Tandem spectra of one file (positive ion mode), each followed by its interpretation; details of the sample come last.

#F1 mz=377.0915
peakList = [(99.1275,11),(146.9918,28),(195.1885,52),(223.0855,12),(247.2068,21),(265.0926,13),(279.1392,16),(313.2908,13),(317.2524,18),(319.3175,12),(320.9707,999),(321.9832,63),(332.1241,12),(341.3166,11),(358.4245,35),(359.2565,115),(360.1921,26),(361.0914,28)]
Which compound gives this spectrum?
Reads as calcium adduct ion (CaC17H21O7+). This scan alone may not settle the call. Estimated probability 0.72. tR 20.7 min.

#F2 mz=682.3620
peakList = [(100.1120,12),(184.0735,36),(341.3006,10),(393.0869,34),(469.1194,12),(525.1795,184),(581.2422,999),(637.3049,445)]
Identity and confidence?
Formula candidates: C31H56NO15+, score 0.71. Under C31H56NO15+: main product ions: 637.3049 C29H49O15+, 581.2422 C25H41O15+, 525.1795 C21H33O15+. Neutral losses: C2H7N to 637.3049. tR 22.3 min.

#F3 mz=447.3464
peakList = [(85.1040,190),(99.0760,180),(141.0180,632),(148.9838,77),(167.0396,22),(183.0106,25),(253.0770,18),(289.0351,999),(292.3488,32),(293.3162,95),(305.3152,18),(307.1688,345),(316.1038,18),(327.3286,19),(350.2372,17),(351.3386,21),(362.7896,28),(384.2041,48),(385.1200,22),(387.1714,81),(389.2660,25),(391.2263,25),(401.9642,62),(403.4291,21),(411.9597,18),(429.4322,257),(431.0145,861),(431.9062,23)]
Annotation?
Best ion formula, uncertain: C28H47O4+. Much of the strong signal is not assigned to this ion. tR 20.9 min.

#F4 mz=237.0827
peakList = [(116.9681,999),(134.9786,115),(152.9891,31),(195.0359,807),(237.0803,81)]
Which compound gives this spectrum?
Reads as calcium adduct ion (CaC8H21O3S+). Estimated probability 0.93. tR 21.9 min.

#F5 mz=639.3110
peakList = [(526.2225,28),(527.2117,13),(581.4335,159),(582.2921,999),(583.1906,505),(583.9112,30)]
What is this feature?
Best ion formula, uncertain: C33H51O8P2+. What was isolated is the M+2 isotope of that ion. tR 21.4 min.

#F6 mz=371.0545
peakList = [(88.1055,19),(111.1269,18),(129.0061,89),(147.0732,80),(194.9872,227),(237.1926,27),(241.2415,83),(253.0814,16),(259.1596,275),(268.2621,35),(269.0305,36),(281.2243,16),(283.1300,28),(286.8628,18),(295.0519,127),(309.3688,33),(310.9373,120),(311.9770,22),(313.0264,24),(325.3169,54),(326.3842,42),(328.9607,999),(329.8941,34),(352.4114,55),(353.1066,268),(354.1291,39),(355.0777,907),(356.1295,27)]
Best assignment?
Reads as metal adduct ion. This scan alone may not settle the call. Estimated probability 0.73. tR 22.0 min.

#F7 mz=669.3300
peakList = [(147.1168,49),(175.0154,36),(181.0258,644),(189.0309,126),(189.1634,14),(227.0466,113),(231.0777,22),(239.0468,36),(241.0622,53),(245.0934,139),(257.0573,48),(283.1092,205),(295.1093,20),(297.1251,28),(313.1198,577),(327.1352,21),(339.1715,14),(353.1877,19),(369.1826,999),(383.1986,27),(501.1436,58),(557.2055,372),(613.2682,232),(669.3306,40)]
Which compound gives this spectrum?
Formula candidates: C41H46N2NaO5+, score 0.15. Neutral losses: C4H8 to 613.2682. tR 22.3 min.

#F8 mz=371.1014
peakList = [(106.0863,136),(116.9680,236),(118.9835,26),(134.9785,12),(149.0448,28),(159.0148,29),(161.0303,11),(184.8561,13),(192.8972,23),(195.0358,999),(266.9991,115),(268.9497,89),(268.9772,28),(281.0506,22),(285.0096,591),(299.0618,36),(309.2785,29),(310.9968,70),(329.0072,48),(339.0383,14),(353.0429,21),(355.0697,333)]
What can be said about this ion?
Reads as siloxane background ion. Estimated probability 0.95. tR 20.8 min.

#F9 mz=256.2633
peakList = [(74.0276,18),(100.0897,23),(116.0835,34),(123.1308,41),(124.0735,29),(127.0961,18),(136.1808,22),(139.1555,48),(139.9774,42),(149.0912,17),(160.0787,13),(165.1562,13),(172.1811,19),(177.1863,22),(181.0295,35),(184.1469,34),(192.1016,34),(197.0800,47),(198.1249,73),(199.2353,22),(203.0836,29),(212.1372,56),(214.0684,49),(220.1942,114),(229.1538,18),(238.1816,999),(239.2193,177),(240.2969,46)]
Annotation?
Best ion formula, uncertain: C16H34NO+. tR 22.2 min.

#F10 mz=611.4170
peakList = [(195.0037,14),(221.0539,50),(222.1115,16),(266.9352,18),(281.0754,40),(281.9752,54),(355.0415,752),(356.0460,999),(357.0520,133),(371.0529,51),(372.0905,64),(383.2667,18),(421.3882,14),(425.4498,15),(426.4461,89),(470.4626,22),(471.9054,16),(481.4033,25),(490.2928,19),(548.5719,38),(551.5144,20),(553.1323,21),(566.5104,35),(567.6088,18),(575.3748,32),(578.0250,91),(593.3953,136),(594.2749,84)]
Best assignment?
Reads as siloxane background ion. This scan alone may not settle the call. Estimated probability 0.93. tR 21.3 min.

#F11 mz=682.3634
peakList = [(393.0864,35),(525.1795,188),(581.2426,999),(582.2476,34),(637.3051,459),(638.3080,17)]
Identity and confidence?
Formula candidates: C31H56NO15+, score 0.66. Under C31H56NO15+: peaks explained: 637.3051 C29H49O15+, 581.2426 C25H41O15+, 525.1795 C21H33O15+. Neutral losses: C2H7N to 637.3051. tR 21.2 min.

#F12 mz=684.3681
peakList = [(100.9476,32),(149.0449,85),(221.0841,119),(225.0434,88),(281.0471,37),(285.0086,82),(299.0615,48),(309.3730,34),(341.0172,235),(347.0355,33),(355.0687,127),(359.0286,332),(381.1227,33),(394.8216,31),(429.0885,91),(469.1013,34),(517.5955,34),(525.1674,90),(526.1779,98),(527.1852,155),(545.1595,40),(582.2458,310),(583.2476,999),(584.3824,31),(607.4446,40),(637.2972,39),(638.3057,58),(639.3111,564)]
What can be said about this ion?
Reads as siloxane background ion. Estimated probability 0.95. tR 21.3 min.

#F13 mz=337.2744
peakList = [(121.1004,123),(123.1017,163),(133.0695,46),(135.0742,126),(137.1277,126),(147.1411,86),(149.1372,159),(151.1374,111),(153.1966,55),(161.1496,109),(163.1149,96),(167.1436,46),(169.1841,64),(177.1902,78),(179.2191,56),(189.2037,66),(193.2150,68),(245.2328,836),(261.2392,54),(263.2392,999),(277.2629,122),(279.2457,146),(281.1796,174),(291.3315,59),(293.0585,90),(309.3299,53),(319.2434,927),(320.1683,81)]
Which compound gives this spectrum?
Composition C21H37O3+; not identified further. This scan alone may not settle the call. Much of the strong signal is not assigned to this ion. tR 20.5 min.

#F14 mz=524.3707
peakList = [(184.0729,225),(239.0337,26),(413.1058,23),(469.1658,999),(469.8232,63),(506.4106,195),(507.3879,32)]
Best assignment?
Composition C26H55NO7P+; not identified further. Much of the strong signal is not assigned to this ion. tR 21.6 min.

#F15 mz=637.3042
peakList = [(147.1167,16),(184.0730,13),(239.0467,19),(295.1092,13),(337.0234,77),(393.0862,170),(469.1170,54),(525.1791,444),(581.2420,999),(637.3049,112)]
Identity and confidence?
Formula candidates: C27H50NaO15+, score 0.51. The first would be C27H50O15 as [M+Na]+. Under C27H50NaO15+: assigned ions: 581.2420 C23H42NaO15+, 525.1791 C19H34NaO15+, 469.1170 C15H26NaO15+, 393.0862 C11H21O15+, 337.0234 C7H13O15+. Neutral losses: C4H8 to 581.2420. tR 22.2 min.

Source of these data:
Source: Mus musculus
Mass spectrometer: LTQ Orbitrap Velos Pro
Time: 4 days
Method: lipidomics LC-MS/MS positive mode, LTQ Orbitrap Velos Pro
Material: lung
Project: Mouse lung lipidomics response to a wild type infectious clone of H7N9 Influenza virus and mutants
